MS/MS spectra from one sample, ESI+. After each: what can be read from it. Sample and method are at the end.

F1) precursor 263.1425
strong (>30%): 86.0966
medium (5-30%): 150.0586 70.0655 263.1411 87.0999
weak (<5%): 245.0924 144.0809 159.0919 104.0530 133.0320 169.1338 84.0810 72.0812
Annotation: Ion C11H23N2O3S+, likely [M+H]+ of C11H22N2O3S; structure open. Confidence 0.93. It comes off at 1.3 min.
Peaks: 263.1411: C11H23N2O3S+ (precursor); 150.0586: C5H12NO2S+ loss of C6H11NO; 86.0966: C5H12N+ loss of C6H11NO3S; 70.0655: C4H8N+ loss of C7H15NO3S
Ranked candidates for C11H22N2O3S [M+H]+: Leu-met, CSCCC(NC(=O)C(N)CC(C)C)C(=O)O 0.17; H-Ile-Met-OH, CCC(C)C(N)C(=O)NC(CCSC)C(=O)O 0.07; none of these 0.76

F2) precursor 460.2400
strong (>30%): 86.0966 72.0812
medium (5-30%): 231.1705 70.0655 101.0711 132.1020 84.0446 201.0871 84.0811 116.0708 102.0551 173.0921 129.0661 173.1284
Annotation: Ion C19H34N5O8+, likely [M+H]+ of C19H33N5O8; structure open. This scan alone may not settle the call. Confidence 0.80. It comes off at 1.3 min.
Peaks: 231.1705: C11H23N2O3+; 201.0871: C8H13N2O4+; 173.1284: C8H17N2O2+; 173.0921: C7H13N2O3+; 132.1020: C6H14NO2+; 129.0661: C5H9N2O2+; 116.0708: C5H10NO2+; 102.0551: C4H8NO2+; 101.0711: C4H9N2O+; 86.0966: C5H12N+; 84.0811: C5H10N+; 84.0446: C4H6NO+; 72.0812: C4H10N+; 70.0655: C4H8N+

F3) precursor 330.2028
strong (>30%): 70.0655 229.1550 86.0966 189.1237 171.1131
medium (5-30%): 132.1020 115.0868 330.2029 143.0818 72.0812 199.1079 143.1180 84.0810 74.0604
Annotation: Ion C15H28N3O5+, likely [M+H]+ of C15H27N3O5; structure open. Confidence 0.99. It comes off at 1.3 min.
Peaks: 330.2029: C15H28N3O5+ (precursor); 229.1550: C11H21N2O3+ loss of C4H7NO2; 199.1079: C9H15N2O3+ loss of C6H13NO2; 189.1237: C8H17N2O3+ loss of C7H11NO2; 171.1131: C8H15N2O2+ loss of C7H13NO3; 143.1180: C7H15N2O+ loss of C8H13NO4; 143.0818: C6H11N2O2+ loss of C9H17NO3; 132.1020: C6H14NO2+ loss of C9H14N2O3; 115.0868: C5H11N2O+; 86.0966: C5H12N+; 84.0810: C5H10N+; 74.0604: C3H8NO+; 72.0812: C4H10N+; 70.0655: C4H8N+
Ranked candidates for C15H27N3O5 [M+H]+: Thr-Pro-Ile, CCC(C)C(NC(=O)C1CCCN1C(=O)C(N)C(C)O)C(=O)O 0.14; Thr-Pro-Leu, CC(C)CC(NC(=O)C1CCCN1C(=O)C(N)C(C)O)C(=O)O 0.04; none of these 0.82

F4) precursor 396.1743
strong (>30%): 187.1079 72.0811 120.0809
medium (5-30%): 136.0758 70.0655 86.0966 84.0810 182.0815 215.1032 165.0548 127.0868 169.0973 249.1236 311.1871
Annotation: Tentatively Asp-Val-Tyr, CC(C)C(NC(=O)C(N)CC(=O)O)C(=O)NC(Cc1ccc(O)cc1)C(=O)O or a related isomer (C18H25N3O7, [M+H]+). Class: Polypeptides. Confidence 0.59. It comes off at 1.3 min.
Peaks: 249.1236: C13H17N2O3+ loss of C5H9NO4; 215.1032: C9H15N2O4+ loss of C9H11NO3; 187.1079: C8H15N2O3+; 182.0815: C9H12NO3+; 169.0973: C8H13N2O2+; 165.0548: C9H9O3+; 136.0758: C8H10NO+; 127.0868: C6H11N2O+; 86.0966: C5H12N+; 84.0810: C5H10N+; 72.0811: C4H10N+; 70.0655: C4H8N+
Ranked candidates for C18H25N3O7 [M+H]+: Asp-Val-Tyr, CC(C)C(NC(=O)C(N)CC(=O)O)C(=O)NC(Cc1ccc(O)cc1)C(=O)O 0.59; Val-Asp-Tyr, CC(C)C(N)C(=O)NC(CC(=O)O)C(=O)NC(Cc1ccc(O)cc1)C(=O)O 0.06; none of these 0.35

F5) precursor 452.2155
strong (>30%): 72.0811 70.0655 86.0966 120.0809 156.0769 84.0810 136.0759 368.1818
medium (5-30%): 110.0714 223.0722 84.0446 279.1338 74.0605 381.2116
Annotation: Small ions: 86.0966 C5H12N+, 84.0810 C5H10N+, 84.0446 C4H6NO+, 74.0605 C3H8NO+, 72.0811 C4H10N+, 70.0655 C4H8N+. Possible markers: 86.0966 (leucine or isoleucine immonium), 84.0810 (lysine or pipecolate immonium), 84.0446 (glutamate or glutamine fragment). It comes off at 1.3 min.

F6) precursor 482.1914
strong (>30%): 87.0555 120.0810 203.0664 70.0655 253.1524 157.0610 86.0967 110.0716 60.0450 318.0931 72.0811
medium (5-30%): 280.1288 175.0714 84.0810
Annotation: Small ions: 157.0610 C6H9N2O3+, 87.0555 C3H7N2O+, 86.0967 C5H12N+, 84.0810 C5H10N+, 72.0811 C4H10N+, 70.0655 C4H8N+, 60.0450 C2H6NO+. Possible markers: 86.0967 (leucine or isoleucine immonium), 84.0810 (lysine or pipecolate immonium), 70.0655 (proline immonium). It comes off at 1.3 min.

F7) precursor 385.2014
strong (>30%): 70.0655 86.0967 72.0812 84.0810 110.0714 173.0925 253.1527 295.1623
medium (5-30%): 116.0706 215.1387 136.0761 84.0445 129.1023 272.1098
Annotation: Small ions: 136.0761 C8H10NO+, 116.0706 C5H10NO2+, 86.0967 C5H12N+, 84.0810 C5H10N+, 84.0445 C4H6NO+, 72.0812 C4H10N+, 70.0655 C4H8N+. Possible markers: 136.0761 (tyrosine immonium), 86.0967 (leucine or isoleucine immonium), 84.0810 (lysine or pipecolate immonium). It comes off at 1.4 min.

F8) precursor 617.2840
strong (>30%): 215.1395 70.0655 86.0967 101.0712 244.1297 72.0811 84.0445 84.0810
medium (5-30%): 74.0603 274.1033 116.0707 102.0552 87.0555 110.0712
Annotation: Small ions: 116.0707 C5H10NO2+, 110.0712 C5H8N3+, 102.0552 C4H8NO2+, 101.0712 C4H9N2O+, 87.0555 C3H7N2O+, 86.0967 C5H12N+, 84.0810 C5H10N+, 84.0445 C4H6NO+, 74.0603 C3H8NO+, 72.0811 C4H10N+, 70.0655 C4H8N+. Possible markers: 110.0712 (histidine immonium), 86.0967 (leucine or isoleucine immonium), 84.0810 (lysine or pipecolate immonium). It comes off at 1.4 min.

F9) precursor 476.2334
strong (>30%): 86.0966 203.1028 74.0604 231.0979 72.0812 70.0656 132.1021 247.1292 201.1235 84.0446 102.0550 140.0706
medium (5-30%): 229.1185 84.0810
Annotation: Ion formula probably C19H34N5O9+. Confidence 0.53. It comes off at 1.4 min.
Peaks: 247.1292: C10H19N2O5+; 231.0979: C9H15N2O5+; 229.1185: C10H17N2O4+; 203.1028: C8H15N2O4+; 201.1235: C9H17N2O3+; 140.0706: C7H10NO2+; 132.1021: C6H14NO2+; 102.0550: C4H8NO2+; 86.0966: C5H12N+; 84.0810: C5H10N+; 84.0446: C4H6NO+; 74.0604: C3H8NO+; 72.0812: C4H10N+; 70.0656: C4H8N+

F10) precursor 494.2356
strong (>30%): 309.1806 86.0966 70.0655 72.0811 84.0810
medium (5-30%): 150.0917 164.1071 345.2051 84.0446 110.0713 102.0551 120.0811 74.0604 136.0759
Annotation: Small ions: 150.0917 C9H12NO+, 102.0551 C4H8NO2+, 86.0966 C5H12N+, 84.0810 C5H10N+, 84.0446 C4H6NO+, 74.0604 C3H8NO+, 72.0811 C4H10N+, 70.0655 C4H8N+. Possible markers: 86.0966 (leucine or isoleucine immonium), 84.0810 (lysine or pipecolate immonium), 84.0446 (glutamate or glutamine fragment). It comes off at 1.4 min.

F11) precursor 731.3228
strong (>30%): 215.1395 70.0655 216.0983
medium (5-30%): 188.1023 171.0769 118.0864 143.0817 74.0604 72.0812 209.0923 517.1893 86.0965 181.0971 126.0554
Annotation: Ion C29H47N8O14+, likely [M+H]+ of C29H46N8O14; structure open. Confidence 0.77. It comes off at 1.4 min.
Peaks: 215.1395: C10H19N2O3+; 209.0923: C10H13N2O3+; 188.1023: C7H14N3O3+; 181.0971: C9H13N2O2+; 171.0769: C7H11N2O3+; 143.0817: C6H11N2O2+; 126.0554: C6H8NO2+; 118.0864: C5H12NO2+; 86.0965: C5H12N+; 74.0604: C3H8NO+; 72.0812: C4H10N+; 70.0655: C4H8N+

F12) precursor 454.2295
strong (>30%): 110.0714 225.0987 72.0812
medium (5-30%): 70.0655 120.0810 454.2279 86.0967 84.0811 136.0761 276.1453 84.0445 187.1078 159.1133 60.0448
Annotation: Small ions: 136.0761 C8H10NO+, 86.0967 C5H12N+, 84.0811 C5H10N+, 84.0445 C4H6NO+, 72.0812 C4H10N+, 70.0655 C4H8N+, 60.0448 C2H6NO+. Possible markers: 86.0967 (leucine or isoleucine immonium), 84.0811 (lysine or pipecolate immonium), 70.0655 (proline immonium). It comes off at 1.4 min.

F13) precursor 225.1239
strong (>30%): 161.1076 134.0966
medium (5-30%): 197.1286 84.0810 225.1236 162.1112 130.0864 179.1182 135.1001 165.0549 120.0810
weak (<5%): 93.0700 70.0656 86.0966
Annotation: Ion C11H17N2O3+, likely [M+H]+ of C11H16N2O3; structure open. Class: Carboxylic acids and derivatives. Confidence 0.81. It comes off at 1.4 min.
Peaks: 225.1236: C11H17N2O3+ (precursor); 197.1286: C10H17N2O2+ loss of CO; 179.1182: C10H15N2O+ loss of CH2O2; 165.0549: C9H9O3+ loss of C2H8N2; 161.1076: C10H13N2+ loss of CH2O2 + H2O; 134.0966: C9H12N+ loss of C2H5NO3; 130.0864: C6H12NO2+ loss of C5H5NO; 84.0810: C5H10N+ loss of C6H7NO3
Ranked candidates for C11H16N2O3 [M+H]+: 2-amino-6-(2-formylpyrrol-1-yl)hexanoic acid, NC(CCCCn1cccc1C=O)C(=O)O 0.20; O=CNC(CCCCn1cccc1)C(=O)O (in silico) 0.05; none of these 0.75

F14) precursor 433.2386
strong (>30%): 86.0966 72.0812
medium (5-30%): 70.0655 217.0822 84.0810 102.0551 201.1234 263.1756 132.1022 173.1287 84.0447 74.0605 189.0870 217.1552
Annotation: Ion formula probably C20H37N2O6S+. The call may need more than this one scan. Confidence 0.54. It comes off at 1.4 min.
Peaks: 263.1756: C15H23N2O2+ loss of C5H14O4S; 217.1552: C10H21N2O3+; 217.0822: C8H13N2O5+; 201.1234: C9H17N2O3+; 189.0870: C7H13N2O4+; 173.1287: C8H17N2O2+; 132.1022: C6H14NO2+; 102.0551: C4H8NO2+; 86.0966: C5H12N+; 84.0810: C5H10N+; 84.0447: C4H6NO+; 74.0605: C3H8NO+; 72.0812: C4H10N+; 70.0655: C4H8N+

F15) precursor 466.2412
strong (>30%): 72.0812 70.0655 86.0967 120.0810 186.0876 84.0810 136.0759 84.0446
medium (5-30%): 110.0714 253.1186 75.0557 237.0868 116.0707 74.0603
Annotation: Small ions: 116.0707 C5H10NO2+, 86.0967 C5H12N+, 84.0810 C5H10N+, 84.0446 C4H6NO+, 75.0557 C2H7N2O+, 74.0603 C3H8NO+, 72.0812 C4H10N+, 70.0655 C4H8N+. Possible markers: 86.0967 (leucine or isoleucine immonium), 84.0810 (lysine or pipecolate immonium), 84.0446 (glutamate or glutamine fragment). It comes off at 1.4 min.

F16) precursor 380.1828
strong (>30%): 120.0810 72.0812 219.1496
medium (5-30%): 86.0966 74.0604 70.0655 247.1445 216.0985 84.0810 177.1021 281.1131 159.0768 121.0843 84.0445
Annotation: Tentatively Val-Phe-Asp, CC(C)C(N)C(=O)NC(Cc1ccccc1)C(=O)NC(CC(=O)O)C(=O)O or a related isomer (C18H25N3O6, [M+H]+). Class: Polypeptides. Confidence 0.70. It comes off at 1.4 min.
Peaks: 281.1131: C13H17N2O5+ loss of C5H9NO; 247.1445: C14H19N2O2+ loss of C4H7NO4; 219.1496: C13H19N2O+ loss of C5H7NO5; 216.0985: C8H14N3O4+ loss of C10H12O2; 177.1021: C10H13N2O+; 159.0768: C6H11N2O3+; 86.0966: C5H12N+; 84.0810: C5H10N+; 84.0445: C4H6NO+; 74.0604: C3H8NO+; 72.0812: C4H10N+; 70.0655: C4H8N+
Ranked candidates for C18H25N3O6 [M+H]+: Val-Phe-Asp, CC(C)C(N)C(=O)NC(Cc1ccccc1)C(=O)NC(CC(=O)O)C(=O)O 0.70; none of these 0.30

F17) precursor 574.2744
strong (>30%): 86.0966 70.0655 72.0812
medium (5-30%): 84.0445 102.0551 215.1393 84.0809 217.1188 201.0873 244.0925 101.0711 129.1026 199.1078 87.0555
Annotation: Ion C24H40N5O11+, likely [M+H]+ of C24H39N5O11; structure open. This scan alone may not settle the call. Confidence 0.74. It comes off at 1.4 min.
Peaks: 244.0925: C9H14N3O5+; 217.1188: C9H17N2O4+; 215.1393: C10H19N2O3+; 201.0873: C8H13N2O4+; 199.1078: C9H15N2O3+; 129.1026: C6H13N2O+; 102.0551: C4H8NO2+; 101.0711: C4H9N2O+; 87.0555: C3H7N2O+; 86.0966: C5H12N+; 84.0809: C5H10N+; 84.0445: C4H6NO+; 72.0812: C4H10N+; 70.0655: C4H8N+

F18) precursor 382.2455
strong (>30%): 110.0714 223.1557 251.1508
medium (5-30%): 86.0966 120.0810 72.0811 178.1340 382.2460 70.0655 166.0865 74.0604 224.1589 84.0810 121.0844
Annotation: Tentatively CCC(C)C(NC(=O)C(Cc1cnc[nH]1)NC(=O)C(N)CC(C)C)C(=O)O or a related isomer (C18H31N5O4, [M+H]+). Class: Polypeptides. Confidence 0.52. It comes off at 1.4 min.
Peaks: 382.2460: C18H32N5O4+ (precursor); 251.1508: C12H19N4O2+ loss of C6H13NO2; 223.1557: C11H19N4O+ loss of C7H13NO3; 178.1340: C10H16N3+; 166.0865: C9H12NO2+; 110.0714: C5H8N3+; 86.0966: C5H12N+; 84.0810: C5H10N+; 74.0604: C3H8NO+; 72.0811: C4H10N+; 70.0655: C4H8N+

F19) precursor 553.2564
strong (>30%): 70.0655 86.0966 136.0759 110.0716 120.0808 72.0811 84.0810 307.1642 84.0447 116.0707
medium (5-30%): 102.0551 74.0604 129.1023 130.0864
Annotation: Small ions: 116.0707 C5H10NO2+, 102.0551 C4H8NO2+, 86.0966 C5H12N+, 84.0810 C5H10N+, 84.0447 C4H6NO+, 74.0604 C3H8NO+, 72.0811 C4H10N+, 70.0655 C4H8N+. Possible markers: 86.0966 (leucine or isoleucine immonium), 84.0810 (lysine or pipecolate immonium), 84.0447 (glutamate or glutamine fragment). It comes off at 1.4 min.

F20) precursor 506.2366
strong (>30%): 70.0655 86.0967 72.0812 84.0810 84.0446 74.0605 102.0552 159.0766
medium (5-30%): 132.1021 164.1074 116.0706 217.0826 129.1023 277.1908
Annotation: Small ions: 159.0766 C6H11N2O3+, 116.0706 C5H10NO2+, 102.0552 C4H8NO2+, 86.0967 C5H12N+, 84.0810 C5H10N+, 84.0446 C4H6NO+, 74.0605 C3H8NO+, 72.0812 C4H10N+, 70.0655 C4H8N+. Possible markers: 86.0967 (leucine or isoleucine immonium), 84.0810 (lysine or pipecolate immonium), 84.0446 (glutamate or glutamine fragment). It comes off at 1.4 min.

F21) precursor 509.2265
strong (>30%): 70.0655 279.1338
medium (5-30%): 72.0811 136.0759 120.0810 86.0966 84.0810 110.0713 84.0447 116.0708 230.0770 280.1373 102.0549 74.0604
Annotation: Small ions: 116.0708 C5H10NO2+, 102.0549 C4H8NO2+, 86.0966 C5H12N+, 84.0810 C5H10N+, 84.0447 C4H6NO+, 74.0604 C3H8NO+, 72.0811 C4H10N+, 70.0655 C4H8N+. Possible markers: 86.0966 (leucine or isoleucine immonium), 84.0810 (lysine or pipecolate immonium), 70.0655 (proline immonium). It comes off at 1.5 min.

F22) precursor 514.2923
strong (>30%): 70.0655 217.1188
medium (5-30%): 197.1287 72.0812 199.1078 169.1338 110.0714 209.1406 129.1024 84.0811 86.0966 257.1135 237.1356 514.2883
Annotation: Small ions: 86.0966 C5H12N+, 84.0811 C5H10N+, 72.0812 C4H10N+, 70.0655 C4H8N+. Possible markers: 70.0655 (proline immonium). It comes off at 1.5 min.

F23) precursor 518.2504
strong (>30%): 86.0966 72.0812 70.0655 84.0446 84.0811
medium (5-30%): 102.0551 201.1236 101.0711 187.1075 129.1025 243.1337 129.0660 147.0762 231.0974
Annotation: Small ions: 147.0762 C5H11N2O3+, 129.0660 C5H9N2O2+, 102.0551 C4H8NO2+, 101.0711 C4H9N2O+, 86.0966 C5H12N+, 84.0811 C5H10N+, 84.0446 C4H6NO+, 72.0812 C4H10N+, 70.0655 C4H8N+. Possible markers: 86.0966 (leucine or isoleucine immonium), 84.0811 (lysine or pipecolate immonium), 84.0446 (glutamate or glutamine fragment). It comes off at 1.5 min.

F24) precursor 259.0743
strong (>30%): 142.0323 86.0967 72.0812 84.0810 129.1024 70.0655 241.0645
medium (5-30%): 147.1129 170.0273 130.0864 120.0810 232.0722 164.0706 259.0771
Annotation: Ion formula probably C10H15N2O4S+. This scan alone may not settle the call. Confidence 0.88. It comes off at 1.5 min.
Peaks: 259.0771: C10H15N2O4S+ (precursor); 241.0645: C10H13N2O3S+ loss of H2O; 170.0273: C7H8NO2S+ loss of C3H7NO2; 164.0706: C9H10NO2+ loss of CH5NO2S; 142.0323: C6H8NOS+ loss of C4H7NO3; 130.0864: C6H12NO2+ loss of C4H3NO2S; 129.1024: C6H13N2O+ loss of C4H2O3S; 86.0967: C5H12N+ loss of C5H3NO4S; 84.0810: C5H10N+ loss of C5H5NO4S; 72.0812: C4H10N+ loss of C6H5NO4S; 70.0655: C4H8N+ loss of C6H7NO4S

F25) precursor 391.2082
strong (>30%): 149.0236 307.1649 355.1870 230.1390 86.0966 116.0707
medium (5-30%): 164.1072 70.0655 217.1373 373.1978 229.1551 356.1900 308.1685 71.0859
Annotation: Ion C17H31N2O8+, likely [M+H]+ of C17H30N2O8; structure open. This scan alone may not settle the call. Confidence 0.91. It comes off at 1.5 min.
Peaks: 373.1978: C17H29N2O7+ loss of H2O; 355.1870: C17H27N2O6+ loss of 2 H2O; 307.1649: C16H23N2O4+ loss of CH8O4; 230.1390: C11H20NO4+ loss of C6H11NO4; 229.1551: C11H21N2O3+ loss of C6H10O5; 164.1072: C10H14NO+; 149.0236: C8H5O3+; 116.0707: C5H10NO2+; 86.0966: C5H12N+; 71.0859: C5H11+; 70.0655: C4H8N+
Ranked candidates for C17H30N2O8 [M+H]+: CC(C)CC(NCC(=O)C(O)C(O)C(O)CO)C(=O)N1CCCC1C(=O)O (in silico) 0.13; none of these 0.87

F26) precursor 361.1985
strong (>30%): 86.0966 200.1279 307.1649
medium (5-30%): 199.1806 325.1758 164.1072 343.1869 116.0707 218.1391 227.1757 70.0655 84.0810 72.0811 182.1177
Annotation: Ion C16H29N2O7+, likely [M+H]+ of C16H28N2O7; structure open. Confidence 0.90. It comes off at 1.5 min.
Peaks: 343.1869: C16H27N2O6+ loss of H2O; 325.1758: C16H25N2O5+ loss of 2 H2O; 307.1649: C16H23N2O4+ loss of 3 H2O; 227.1757: C12H23N2O2+ loss of C4H6O5; 218.1391: C10H20NO4+ loss of C6H9NO3; 200.1279: C10H18NO3+ loss of C6H11NO4; 199.1806: C11H23N2O+ loss of C5H6O6; 182.1177: C10H16NO2+ loss of C6H13NO5; 164.1072: C10H14NO+ loss of C6H15NO6; 116.0707: C5H10NO2+; 86.0966: C5H12N+; 84.0810: C5H10N+; 72.0811: C4H10N+; 70.0655: C4H8N+

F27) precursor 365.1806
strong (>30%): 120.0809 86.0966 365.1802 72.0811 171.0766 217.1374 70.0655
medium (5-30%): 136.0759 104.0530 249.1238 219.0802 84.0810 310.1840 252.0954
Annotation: Small ions: 171.0766 C7H11N2O3+, 86.0966 C5H12N+, 84.0810 C5H10N+, 72.0811 C4H10N+, 70.0655 C4H8N+. Possible markers: 86.0966 (leucine or isoleucine immonium), 84.0810 (lysine or pipecolate immonium), 70.0655 (proline immonium). It comes off at 1.5 min.

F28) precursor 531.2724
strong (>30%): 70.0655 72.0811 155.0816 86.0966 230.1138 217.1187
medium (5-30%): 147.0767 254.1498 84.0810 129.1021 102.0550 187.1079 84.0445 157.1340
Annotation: Small ions: 157.1340 C8H17N2O+, 147.0767 C5H11N2O3+, 102.0550 C4H8NO2+, 86.0966 C5H12N+, 84.0810 C5H10N+, 84.0445 C4H6NO+, 72.0811 C4H10N+, 70.0655 C4H8N+. Possible markers: 86.0966 (leucine or isoleucine immonium), 84.0810 (lysine or pipecolate immonium), 70.0655 (proline immonium). It comes off at 1.5 min.

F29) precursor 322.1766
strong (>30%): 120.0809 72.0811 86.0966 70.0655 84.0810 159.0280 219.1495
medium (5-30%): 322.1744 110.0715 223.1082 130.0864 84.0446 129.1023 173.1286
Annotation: Ion formula probably C16H24N3O4+. Confidence 0.72. It comes off at 1.5 min.
Peaks: 322.1744: C16H24N3O4+ (precursor); 223.1082: C11H15N2O3+ loss of C5H9NO; 219.1495: C13H19N2O+ loss of C3H5NO3; 173.1286: C8H17N2O2+ loss of C8H7NO2; 159.0280: C4H5N3O4+•; 130.0864: C6H12NO2+ loss of C10H12N2O2; 129.1023: C6H13N2O+ loss of C10H11NO3; 110.0715: C5H8N3+; 86.0966: C5H12N+; 84.0810: C5H10N+; 84.0446: C4H6NO+; 72.0811: C4H10N+; 70.0655: C4H8N+
Ranked candidates for C16H23N3O4 [M+H]+: Phe-Val-Gly, CC(C)C(NC(=O)C(N)Cc1ccccc1)C(=O)NCC(=O)O 0.15; none of these 0.85

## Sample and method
Species: Mus musculus
Instrument: Q Exactive
Strain: C57BL/6N
Material: feces
Method: C18 UHPLC, Q Exactive, positive mode
Title: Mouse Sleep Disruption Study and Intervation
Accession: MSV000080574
